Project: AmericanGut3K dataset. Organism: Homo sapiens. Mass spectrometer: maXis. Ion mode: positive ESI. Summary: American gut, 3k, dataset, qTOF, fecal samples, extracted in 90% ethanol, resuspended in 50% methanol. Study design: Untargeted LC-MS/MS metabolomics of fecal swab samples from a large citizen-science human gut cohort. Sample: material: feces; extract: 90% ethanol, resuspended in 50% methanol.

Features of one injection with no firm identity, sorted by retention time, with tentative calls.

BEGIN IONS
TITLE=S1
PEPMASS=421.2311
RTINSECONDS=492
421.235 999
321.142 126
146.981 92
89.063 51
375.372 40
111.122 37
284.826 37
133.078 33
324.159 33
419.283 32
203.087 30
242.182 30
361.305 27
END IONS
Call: Likely Tri(butoxyethyl)phosphate, CCCCOCCOP(=O)(OCCOCCCC)OCCOCCCC or a close isomer (C18H39O7P, [M+Na]+).

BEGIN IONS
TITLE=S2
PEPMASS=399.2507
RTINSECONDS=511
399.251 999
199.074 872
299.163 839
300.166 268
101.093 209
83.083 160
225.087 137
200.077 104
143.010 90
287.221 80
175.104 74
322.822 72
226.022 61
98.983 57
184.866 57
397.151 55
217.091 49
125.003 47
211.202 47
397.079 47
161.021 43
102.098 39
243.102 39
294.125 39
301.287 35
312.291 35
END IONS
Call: Composition C18H40O7P+; not identified further. A better scan would help confirm this.

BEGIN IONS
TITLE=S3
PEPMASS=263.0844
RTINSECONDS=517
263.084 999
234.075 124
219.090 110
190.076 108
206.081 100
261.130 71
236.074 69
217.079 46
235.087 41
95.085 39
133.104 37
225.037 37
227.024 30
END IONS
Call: Precursor loses HCN to 236.074, CH2O2 to 217.079. By mass alone: 95.085 C7H11+.
